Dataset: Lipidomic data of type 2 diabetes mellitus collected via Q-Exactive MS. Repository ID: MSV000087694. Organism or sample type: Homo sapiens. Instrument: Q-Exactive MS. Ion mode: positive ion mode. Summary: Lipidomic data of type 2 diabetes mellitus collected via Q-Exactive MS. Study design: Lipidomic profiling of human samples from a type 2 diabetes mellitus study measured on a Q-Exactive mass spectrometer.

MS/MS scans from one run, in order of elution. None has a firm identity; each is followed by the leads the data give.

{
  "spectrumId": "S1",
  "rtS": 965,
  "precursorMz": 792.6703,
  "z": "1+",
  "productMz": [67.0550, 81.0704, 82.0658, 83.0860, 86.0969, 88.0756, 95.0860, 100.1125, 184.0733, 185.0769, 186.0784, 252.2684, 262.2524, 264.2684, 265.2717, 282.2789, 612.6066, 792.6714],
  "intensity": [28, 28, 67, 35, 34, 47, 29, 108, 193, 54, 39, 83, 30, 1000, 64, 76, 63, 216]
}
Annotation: Composition C48H90NO7+; not identified further.

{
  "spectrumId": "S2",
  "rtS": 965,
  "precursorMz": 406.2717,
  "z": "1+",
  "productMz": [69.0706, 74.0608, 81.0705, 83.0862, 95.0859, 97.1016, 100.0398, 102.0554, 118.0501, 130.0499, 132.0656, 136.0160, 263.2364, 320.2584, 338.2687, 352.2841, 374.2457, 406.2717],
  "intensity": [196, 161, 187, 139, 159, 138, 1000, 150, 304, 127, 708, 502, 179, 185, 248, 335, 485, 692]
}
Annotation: Losses from the precursor: CH4O to 374.2457. Small ions: 132.0656 C5H10NO3+, 130.0499 C5H8NO3+, 118.0501 C4H8NO3+, 102.0554 C4H8NO2+, 100.0398 C4H6NO2+, 97.1016 C7H13+, 95.0859 C7H11+, 83.0862 C6H11+, 81.0705 C6H9+, 74.0608 C3H8NO+, 69.0706 C5H9+. Formula candidates: C20H41NO5P+ 0.18.

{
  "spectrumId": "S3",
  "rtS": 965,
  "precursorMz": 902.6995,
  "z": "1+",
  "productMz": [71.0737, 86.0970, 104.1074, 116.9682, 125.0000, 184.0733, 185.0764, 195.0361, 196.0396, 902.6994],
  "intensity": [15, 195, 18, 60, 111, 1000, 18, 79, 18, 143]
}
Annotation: Ion C54H97NO7P+, likely [M+H]+ of C54H96NO7P; structure open. Confidence 0.85.
Peak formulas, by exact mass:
86.0970 = C5H12N+
125.0000 = C2H6O4P+
184.0733 = C5H15NO4P+
902.6994 = C54H97NO7P+ (precursor)

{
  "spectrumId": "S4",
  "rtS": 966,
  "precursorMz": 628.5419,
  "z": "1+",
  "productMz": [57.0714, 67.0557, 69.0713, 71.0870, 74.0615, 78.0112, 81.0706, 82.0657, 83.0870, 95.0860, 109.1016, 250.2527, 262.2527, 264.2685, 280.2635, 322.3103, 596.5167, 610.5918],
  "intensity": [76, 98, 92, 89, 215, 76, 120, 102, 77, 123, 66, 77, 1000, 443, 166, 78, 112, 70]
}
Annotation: Losses from the precursor: CH4O to 596.5167. Small ions: 109.1016 C8H13+, 95.0860 C7H11+, 82.0657 C5H8N+, 81.0706 C6H9+.

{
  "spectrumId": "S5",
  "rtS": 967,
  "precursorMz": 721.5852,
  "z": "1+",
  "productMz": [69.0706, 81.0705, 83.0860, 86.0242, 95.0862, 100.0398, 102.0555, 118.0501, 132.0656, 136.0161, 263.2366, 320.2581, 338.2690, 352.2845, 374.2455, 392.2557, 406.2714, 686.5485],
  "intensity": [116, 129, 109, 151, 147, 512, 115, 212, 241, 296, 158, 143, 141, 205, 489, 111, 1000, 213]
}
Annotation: Small ions: 132.0656 C5H10NO3+, 118.0501 C4H8NO3+, 102.0555 C4H8NO2+, 100.0398 C4H6NO2+, 95.0862 C7H11+, 86.0242 C3H4NO2+, 83.0860 C6H11+, 81.0705 C6H9+, 69.0706 C5H9+. Formula candidates: C41H77N4O6+ 0.09.

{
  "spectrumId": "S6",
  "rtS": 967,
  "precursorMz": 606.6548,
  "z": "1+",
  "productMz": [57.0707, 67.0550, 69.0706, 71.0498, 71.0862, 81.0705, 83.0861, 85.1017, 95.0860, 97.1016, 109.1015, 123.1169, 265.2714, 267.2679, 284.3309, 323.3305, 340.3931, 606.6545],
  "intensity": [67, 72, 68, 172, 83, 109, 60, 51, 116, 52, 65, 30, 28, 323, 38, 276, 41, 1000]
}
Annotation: Small ions: 123.1169 C9H15+, 109.1015 C8H13+, 97.1016 C7H13+, 95.0860 C7H11+, 85.1017 C6H13+, 83.0861 C6H11+, 81.0705 C6H9+, 71.0862 C5H11+, 71.0498 C4H7O+, 69.0706 C5H9+, 67.0550 C5H7+.

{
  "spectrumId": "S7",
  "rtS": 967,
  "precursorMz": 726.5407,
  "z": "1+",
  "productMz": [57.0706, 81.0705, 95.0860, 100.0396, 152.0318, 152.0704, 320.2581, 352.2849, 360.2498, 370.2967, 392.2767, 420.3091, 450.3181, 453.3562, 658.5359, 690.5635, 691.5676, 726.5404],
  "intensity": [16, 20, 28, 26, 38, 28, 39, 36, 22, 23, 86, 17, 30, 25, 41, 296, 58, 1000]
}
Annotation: Small ions: 100.0396 C4H6NO2+, 95.0860 C7H11+, 81.0705 C6H9+, 57.0706 C4H9+.

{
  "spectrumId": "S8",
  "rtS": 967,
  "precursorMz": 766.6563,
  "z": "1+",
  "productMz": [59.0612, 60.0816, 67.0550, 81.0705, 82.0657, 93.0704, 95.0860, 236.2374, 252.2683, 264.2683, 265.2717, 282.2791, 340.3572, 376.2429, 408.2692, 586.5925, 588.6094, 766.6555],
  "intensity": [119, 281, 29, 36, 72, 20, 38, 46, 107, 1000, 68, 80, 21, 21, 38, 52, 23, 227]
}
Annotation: Tentative composition C46H88NO7+.

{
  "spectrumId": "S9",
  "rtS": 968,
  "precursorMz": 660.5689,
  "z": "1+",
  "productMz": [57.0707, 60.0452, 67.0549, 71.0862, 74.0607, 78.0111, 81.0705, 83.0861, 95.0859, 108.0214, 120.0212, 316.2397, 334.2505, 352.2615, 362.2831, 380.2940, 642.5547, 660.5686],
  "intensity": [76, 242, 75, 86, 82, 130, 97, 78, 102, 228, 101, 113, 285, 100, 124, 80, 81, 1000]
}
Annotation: Tentative composition C40H79KNO3+. Class: Sphingolipids. This ion alone may not settle the call. Confidence 0.87.
Peak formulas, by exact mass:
57.0707 = C4H9+
60.0452 = C2H6NO+
67.0549 = C5H7+
71.0862 = C5H11+
74.0607 = C3H8NO+
81.0705 = C6H9+
83.0861 = C6H11+
95.0859 = C7H11+
108.0214 = C4H7KN+
120.0212 = C5H7KN+
352.2615 = C19H39KNO2+
362.2831 = C21H41KNO+
380.2940 = C21H43KNO2+
660.5686 = C40H79KNO3+ (precursor)

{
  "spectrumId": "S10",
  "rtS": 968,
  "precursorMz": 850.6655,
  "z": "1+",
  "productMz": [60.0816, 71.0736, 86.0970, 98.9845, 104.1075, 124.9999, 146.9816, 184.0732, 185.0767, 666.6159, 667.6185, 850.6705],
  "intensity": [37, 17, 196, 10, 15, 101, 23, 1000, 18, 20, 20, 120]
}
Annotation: Probably PC O-42:5, C50H92NO7P, as [M+H]+. Confidence 0.90.
Peak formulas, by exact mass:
86.0970 = C5H12N+
124.9999 = C2H6O4P+
184.0732 = C5H15NO4P+
850.6705 = C50H93NO7P+ (precursor)

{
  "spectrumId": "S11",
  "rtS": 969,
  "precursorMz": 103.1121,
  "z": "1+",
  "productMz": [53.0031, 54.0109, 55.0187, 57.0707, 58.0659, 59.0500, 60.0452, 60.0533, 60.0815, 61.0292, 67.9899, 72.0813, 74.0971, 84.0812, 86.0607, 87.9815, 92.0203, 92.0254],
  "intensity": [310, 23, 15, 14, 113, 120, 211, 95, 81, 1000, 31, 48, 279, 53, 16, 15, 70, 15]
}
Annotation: Small ions: 74.0971 C4H12N+.

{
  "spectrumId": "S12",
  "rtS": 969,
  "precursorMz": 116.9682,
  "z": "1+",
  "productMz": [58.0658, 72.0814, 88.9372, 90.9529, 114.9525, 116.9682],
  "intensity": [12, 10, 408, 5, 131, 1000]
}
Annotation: Likely inorganic or metal-containing ion. Confidence 0.80.

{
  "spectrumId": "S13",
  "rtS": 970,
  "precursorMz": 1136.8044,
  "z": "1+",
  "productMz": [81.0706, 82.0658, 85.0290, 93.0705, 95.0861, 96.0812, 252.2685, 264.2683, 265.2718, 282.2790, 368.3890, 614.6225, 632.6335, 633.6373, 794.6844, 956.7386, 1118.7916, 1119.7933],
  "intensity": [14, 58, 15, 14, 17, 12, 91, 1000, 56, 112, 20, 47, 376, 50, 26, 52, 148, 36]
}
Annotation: Composition C60H114NO18+; not identified further.

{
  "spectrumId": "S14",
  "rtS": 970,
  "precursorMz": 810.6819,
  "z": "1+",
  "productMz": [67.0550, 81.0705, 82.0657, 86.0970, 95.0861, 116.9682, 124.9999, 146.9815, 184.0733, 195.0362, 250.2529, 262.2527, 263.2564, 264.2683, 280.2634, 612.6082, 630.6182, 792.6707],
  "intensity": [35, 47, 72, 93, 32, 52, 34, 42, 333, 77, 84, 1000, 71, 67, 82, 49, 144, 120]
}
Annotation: Small ions: 86.0970 C5H12N+, 82.0657 C5H8N+.

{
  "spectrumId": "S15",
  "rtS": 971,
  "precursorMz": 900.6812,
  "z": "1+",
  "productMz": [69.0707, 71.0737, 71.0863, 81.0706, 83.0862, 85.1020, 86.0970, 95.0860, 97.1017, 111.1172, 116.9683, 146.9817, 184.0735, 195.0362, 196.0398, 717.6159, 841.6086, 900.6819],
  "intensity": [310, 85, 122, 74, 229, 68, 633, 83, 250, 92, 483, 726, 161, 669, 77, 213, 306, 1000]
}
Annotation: Losses from the precursor: C3H9N to 841.6086. Small ions: 111.1172 C8H15+, 97.1017 C7H13+, 95.0860 C7H11+, 86.0970 C5H12N+, 83.0862 C6H11+, 81.0706 C6H9+.

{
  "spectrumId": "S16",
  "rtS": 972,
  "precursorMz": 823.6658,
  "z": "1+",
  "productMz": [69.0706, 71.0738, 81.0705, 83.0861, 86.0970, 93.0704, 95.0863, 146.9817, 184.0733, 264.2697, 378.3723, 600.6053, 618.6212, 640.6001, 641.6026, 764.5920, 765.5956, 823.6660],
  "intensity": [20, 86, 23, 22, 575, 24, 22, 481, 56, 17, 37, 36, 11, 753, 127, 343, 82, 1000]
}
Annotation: Composition C46H93N2NaO6P+; not identified further.

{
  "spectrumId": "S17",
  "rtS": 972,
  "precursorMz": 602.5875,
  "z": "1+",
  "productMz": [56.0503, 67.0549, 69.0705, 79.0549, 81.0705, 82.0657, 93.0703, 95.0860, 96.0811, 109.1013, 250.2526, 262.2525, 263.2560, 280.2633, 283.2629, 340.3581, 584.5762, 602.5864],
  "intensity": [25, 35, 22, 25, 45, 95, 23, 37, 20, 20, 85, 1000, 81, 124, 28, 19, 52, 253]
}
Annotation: Composition C40H76NO2+; not identified further.

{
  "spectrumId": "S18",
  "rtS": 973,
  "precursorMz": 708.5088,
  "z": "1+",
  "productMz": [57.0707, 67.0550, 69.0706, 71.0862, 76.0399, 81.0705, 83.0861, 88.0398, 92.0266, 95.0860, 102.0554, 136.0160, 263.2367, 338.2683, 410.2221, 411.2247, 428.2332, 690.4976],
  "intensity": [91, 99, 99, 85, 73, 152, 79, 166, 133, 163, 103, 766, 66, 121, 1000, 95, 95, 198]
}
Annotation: Small ions: 102.0554 C4H8NO2+, 95.0860 C7H11+, 88.0398 C3H6NO2+, 83.0861 C6H11+, 81.0705 C6H9+, 76.0399 C2H6NO2+, 71.0862 C5H11+, 69.0706 C5H9+, 67.0550 C5H7+.

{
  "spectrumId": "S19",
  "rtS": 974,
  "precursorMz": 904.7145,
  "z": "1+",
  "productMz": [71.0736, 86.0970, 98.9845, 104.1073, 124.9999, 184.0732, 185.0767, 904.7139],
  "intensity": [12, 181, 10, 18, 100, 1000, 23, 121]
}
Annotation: Ion C54H99NO7P+, likely [M+H]+ of C54H98NO7P; structure open. Confidence 0.88.
Peak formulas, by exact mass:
86.0970 = C5H12N+
124.9999 = C2H6O4P+
184.0732 = C5H15NO4P+
904.7139 = C54H99NO7P+ (precursor)

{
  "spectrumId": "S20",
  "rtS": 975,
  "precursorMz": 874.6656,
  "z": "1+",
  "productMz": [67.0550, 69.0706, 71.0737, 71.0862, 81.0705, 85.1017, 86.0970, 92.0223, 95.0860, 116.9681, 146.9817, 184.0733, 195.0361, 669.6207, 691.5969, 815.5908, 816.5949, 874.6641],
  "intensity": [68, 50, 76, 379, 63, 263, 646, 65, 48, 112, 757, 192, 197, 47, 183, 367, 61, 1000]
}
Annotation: Tentative composition C50H94NNaO7P+. Confidence 0.50.
Peak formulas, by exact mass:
67.0550 = C5H7+
69.0706 = C5H9+
71.0862 = C5H11+
81.0705 = C6H9+
85.1017 = C6H13+
86.0970 = C5H12N+
95.0860 = C7H11+
146.9817 = C2H5NaO4P+
669.6207 = C45H81O3+
874.6641 = C50H94NNaO7P+ (precursor)

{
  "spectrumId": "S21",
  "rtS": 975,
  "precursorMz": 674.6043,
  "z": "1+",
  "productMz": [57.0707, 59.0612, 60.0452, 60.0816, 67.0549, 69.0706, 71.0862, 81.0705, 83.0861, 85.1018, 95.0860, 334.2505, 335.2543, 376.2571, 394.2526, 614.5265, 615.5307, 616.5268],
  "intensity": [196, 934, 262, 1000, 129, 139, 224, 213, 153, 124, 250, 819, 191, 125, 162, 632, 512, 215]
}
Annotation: Small ions: 95.0860 C7H11+, 85.1018 C6H13+, 83.0861 C6H11+, 81.0705 C6H9+, 71.0862 C5H11+, 69.0706 C5H9+, 67.0549 C5H7+.

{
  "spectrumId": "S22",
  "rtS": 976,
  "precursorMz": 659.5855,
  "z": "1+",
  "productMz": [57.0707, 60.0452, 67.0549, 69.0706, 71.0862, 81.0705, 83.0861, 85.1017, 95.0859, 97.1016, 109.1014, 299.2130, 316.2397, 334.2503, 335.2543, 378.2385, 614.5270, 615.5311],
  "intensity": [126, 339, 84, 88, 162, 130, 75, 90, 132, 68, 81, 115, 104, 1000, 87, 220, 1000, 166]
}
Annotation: Small ions: 109.1014 C8H13+, 97.1016 C7H13+, 95.0859 C7H11+, 85.1017 C6H13+, 83.0861 C6H11+, 81.0705 C6H9+, 71.0862 C5H11+, 69.0706 C5H9+, 67.0549 C5H7+.

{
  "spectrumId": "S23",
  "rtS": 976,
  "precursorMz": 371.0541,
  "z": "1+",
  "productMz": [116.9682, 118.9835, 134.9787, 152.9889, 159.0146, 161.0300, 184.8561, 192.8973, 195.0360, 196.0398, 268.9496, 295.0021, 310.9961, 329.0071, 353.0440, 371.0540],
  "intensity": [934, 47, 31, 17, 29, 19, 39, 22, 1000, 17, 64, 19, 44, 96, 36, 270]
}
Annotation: Likely metal adduct ion. Confidence 0.78.

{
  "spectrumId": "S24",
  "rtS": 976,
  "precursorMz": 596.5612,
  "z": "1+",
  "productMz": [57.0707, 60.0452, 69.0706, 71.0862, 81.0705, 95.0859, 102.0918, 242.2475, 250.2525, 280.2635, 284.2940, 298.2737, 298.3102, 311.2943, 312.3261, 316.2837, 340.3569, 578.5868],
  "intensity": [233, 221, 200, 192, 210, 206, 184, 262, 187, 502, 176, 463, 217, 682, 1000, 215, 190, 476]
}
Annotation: Probably Cer 37:1;O3, C37H73NO4, as [M+H]+. Confidence 0.72.
Peak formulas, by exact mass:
57.0707 = C4H9+
60.0452 = C2H6NO+
69.0706 = C5H9+
71.0862 = C5H11+
81.0705 = C6H9+
95.0859 = C7H11+
102.0918 = C5H12NO+
280.2635 = C18H34NO+
312.3261 = C20H42NO+

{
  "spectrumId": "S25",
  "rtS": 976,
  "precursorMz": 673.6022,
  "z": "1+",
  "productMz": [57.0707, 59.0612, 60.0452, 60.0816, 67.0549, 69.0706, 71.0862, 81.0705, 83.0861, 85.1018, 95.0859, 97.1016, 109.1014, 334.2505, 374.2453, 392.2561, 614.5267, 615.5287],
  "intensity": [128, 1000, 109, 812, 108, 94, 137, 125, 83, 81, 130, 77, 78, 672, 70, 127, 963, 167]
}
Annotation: Small ions: 109.1014 C8H13+, 97.1016 C7H13+, 95.0859 C7H11+, 85.1018 C6H13+, 83.0861 C6H11+, 81.0705 C6H9+, 71.0862 C5H11+, 69.0706 C5H9+, 67.0549 C5H7+.
